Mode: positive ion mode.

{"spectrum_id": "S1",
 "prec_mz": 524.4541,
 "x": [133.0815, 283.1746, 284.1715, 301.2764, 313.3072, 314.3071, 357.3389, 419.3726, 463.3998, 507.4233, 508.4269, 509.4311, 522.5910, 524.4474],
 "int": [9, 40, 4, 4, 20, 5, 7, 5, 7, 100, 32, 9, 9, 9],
 "ann": ["", "C12H27O7+", "C11H26NO7+", "", "", "", "", "C24H51O5+ (C4H11NO2 lost)", "C26H55O6+ (C2H7NO lost)", "C28H59O7+ (NH3 lost)", "", "", "", "C28H62NO7+ precursor"]}
Interpretation: Tentatively CCCCCCCCCCCCCCCCOCCOCCOCCOCCOCCOCCO or a related isomer (C28H58O7, [M+NH4]+). Likely class: Organooxygen compounds. Confidence 0.52. It comes off at 1987 s.
Ranked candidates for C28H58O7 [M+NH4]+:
- CCCCCCCCCCCCCCCCOCCOCCOCCOCCOCCOCCO, p=52%
- none of these, p=48%

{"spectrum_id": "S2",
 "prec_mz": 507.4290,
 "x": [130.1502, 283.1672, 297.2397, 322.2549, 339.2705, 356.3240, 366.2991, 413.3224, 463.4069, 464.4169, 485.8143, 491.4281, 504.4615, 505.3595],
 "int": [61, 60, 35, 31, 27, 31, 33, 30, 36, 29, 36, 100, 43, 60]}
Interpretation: Best ion formula, uncertain: C28H59O7+. Another ion of the same compound would help confirm this. Some main peaks are unassigned, so the spectrum may be mixed. It comes off at 1988 s.

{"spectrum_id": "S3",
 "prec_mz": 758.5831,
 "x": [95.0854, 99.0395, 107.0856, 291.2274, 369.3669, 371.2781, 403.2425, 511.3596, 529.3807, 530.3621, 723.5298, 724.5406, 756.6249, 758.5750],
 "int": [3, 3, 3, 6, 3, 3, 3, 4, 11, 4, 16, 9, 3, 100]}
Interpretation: Fragments with one fitting formula: 107.0856 C8H11+, 95.0854 C7H11+. It comes off at 1994 s.

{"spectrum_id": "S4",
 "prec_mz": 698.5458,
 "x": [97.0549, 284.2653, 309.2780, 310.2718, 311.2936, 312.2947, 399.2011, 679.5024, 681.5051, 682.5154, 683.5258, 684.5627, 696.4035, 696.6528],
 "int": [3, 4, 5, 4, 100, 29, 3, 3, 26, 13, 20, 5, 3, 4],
 "ann": ["", "", "C20H37O2+", "", "C20H39O2+", "", "", "", "", "C35H72NO11+ (CH4 lost)", "", "", "", ""]}
Interpretation: C36H76NO11+; most likely C36H72O11 as [M+NH4]+. No structure assigned. Confidence 0.75. It comes off at 2002 s.
Ranked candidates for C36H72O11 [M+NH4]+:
- CCCCCCCCCCCCCCCCCC(=O)OCCOCCOCCOCCOCCOCCOCCOCCOCCO, p=38%
- none of these, p=62%

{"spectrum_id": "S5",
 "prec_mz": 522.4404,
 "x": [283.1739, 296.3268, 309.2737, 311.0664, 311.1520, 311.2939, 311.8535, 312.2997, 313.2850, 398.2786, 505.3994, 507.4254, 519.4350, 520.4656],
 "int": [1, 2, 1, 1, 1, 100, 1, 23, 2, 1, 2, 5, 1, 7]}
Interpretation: Composition C28H60NO7+; not identified further. Some main peaks are unassigned, so the spectrum may be mixed. It comes off at 2012 s.

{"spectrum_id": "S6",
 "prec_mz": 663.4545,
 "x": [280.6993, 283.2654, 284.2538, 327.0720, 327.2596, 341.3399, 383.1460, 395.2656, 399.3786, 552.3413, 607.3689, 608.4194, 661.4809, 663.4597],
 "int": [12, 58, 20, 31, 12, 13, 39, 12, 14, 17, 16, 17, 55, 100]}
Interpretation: Best ion formula, uncertain: C42H64O4P+. This scan alone may not settle the call. It comes off at 2027 s.

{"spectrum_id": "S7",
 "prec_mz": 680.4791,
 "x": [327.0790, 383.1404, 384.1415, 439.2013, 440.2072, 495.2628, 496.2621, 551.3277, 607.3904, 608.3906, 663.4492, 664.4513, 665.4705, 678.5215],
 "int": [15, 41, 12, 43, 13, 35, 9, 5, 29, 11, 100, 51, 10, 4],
 "ann": ["", "C22H24O4P+", "", "C26H32O4P+", "", "", "C29H39NO4P+ (C13H28 lost)", "C34H48O4P+ (C8H19N lost)", "C38H56O4P+ (C4H11N lost)", "C37H55NO4P+ (C5H12 lost)", "", "C41H63NO4P+ (CH4 lost)", "", ""]}
Interpretation: Best ion formula, uncertain: C42H67NO4P+. Likely class: Organic phosphoric acids and derivatives. Confidence 0.80. It comes off at 2033 s.

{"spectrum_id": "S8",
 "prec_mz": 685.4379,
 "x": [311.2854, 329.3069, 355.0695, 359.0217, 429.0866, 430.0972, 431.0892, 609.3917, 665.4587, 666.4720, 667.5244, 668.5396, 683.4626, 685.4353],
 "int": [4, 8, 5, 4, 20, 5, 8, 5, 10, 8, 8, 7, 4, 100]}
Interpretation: Best ion formula, uncertain: C42H63NaO4P+. Another ion of the same compound would help confirm this. It comes off at 2038 s.

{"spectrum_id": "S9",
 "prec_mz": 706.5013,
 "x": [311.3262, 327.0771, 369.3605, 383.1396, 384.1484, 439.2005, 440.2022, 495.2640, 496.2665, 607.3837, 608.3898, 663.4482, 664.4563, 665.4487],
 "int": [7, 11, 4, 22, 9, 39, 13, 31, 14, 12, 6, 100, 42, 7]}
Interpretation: Mass differences fit C3H6 to 664.4563. Tentative formulas, best first: C37H73NO9P+ (score 0.09, explains 75%). It comes off at 2039 s.

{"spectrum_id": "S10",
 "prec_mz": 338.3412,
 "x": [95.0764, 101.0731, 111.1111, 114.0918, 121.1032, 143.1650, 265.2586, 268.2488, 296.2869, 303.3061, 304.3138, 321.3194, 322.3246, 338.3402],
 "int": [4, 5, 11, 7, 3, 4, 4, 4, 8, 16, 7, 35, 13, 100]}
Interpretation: Composition C22H44NO+; not identified further. This scan alone may not settle the call. It comes off at 2062 s.

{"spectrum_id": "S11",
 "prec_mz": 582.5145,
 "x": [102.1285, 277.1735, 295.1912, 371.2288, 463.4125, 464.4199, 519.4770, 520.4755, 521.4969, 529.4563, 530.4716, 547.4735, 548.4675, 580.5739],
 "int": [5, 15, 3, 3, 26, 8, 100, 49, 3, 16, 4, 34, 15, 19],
 "ann": ["", "", "", "", "C30H55O3+ (C5H13NO2 lost)", "", "C34H63O3+ (CH5NO2 lost)", "C33H62NO3+ (C2H6O2 lost)", "", "", "", "C35H63O4+ (H2O + NH3 lost)", "C34H62NO4+ (CH6O lost)", ""]}
Interpretation: Composition C35H68NO5+; not identified further. This scan alone may not settle the call. Confidence 0.92. It comes off at 2064 s.

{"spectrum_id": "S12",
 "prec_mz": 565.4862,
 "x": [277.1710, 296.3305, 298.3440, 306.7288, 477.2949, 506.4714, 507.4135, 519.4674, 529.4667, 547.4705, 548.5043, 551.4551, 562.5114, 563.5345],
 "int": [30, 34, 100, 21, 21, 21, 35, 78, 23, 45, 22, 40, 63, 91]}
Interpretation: Best ion formula, uncertain: C35H65O5+. It comes off at 2065 s.

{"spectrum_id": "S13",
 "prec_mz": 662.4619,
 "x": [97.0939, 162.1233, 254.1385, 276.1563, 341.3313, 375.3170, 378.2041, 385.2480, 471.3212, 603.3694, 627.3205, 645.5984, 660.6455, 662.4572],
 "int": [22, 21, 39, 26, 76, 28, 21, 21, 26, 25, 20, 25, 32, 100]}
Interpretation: Fragments with one fitting formula: 162.1233 C6H16N3O2+. It comes off at 2075 s.

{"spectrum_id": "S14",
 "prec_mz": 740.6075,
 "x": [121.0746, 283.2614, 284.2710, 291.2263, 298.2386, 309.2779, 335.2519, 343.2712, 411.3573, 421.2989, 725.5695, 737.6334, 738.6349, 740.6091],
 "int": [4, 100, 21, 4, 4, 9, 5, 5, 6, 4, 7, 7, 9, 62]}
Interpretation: Best ion formula, uncertain: C43H82NO8+. It comes off at 2085 s.

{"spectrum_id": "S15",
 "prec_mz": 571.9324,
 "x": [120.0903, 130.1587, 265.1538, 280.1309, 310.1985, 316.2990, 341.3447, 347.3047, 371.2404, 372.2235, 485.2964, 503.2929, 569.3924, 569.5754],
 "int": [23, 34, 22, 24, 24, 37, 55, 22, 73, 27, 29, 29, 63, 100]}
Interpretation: Fragments with one fitting formula: 130.1587 C8H20N+. It comes off at 2092 s.

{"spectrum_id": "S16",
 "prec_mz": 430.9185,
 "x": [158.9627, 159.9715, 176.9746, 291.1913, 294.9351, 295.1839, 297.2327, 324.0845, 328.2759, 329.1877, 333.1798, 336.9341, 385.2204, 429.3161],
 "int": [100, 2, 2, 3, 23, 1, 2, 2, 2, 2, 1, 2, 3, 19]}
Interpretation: Reads as inorganic or metal-containing ion. Confidence 0.80. It comes off at 2401 s.

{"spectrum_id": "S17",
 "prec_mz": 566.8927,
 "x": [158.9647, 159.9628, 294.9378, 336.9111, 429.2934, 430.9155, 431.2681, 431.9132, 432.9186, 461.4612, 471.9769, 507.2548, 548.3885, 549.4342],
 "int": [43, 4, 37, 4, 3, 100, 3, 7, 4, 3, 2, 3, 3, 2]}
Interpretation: Reads as inorganic or metal-containing ion. Confidence 0.80. It comes off at 2403 s.

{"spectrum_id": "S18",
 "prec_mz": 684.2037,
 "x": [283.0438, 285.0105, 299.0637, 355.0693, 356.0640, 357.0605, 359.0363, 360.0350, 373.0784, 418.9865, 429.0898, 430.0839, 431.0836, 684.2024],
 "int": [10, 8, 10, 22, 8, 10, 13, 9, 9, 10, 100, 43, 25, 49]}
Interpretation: Reads as siloxane background ion. This scan alone may not settle the call. Confidence 0.88. It comes off at 2405 s.

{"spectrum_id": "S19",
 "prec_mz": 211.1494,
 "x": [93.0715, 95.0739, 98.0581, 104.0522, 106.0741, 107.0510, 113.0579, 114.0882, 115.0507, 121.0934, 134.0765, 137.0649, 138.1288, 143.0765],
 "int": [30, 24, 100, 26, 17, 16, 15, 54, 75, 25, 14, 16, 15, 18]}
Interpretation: Unknown. It comes off at 2421 s.

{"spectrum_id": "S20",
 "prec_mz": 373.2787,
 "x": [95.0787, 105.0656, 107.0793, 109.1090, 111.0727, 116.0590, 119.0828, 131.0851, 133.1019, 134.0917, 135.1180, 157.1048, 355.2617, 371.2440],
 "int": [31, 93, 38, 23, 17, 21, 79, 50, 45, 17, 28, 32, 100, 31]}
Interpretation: Fragments with one fitting formula: 135.1180 C10H15+, 133.1019 C10H13+, 105.0656 C3H9N2O2+. It comes off at 2422 s.

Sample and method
Sample origin: Streptomyces
Mass spectrometer: GCT
Setting: marine sponge-associated
Material: bacterial culture isolated from marine sponge
Project: Streptomyces from around Sabang island
MassIVE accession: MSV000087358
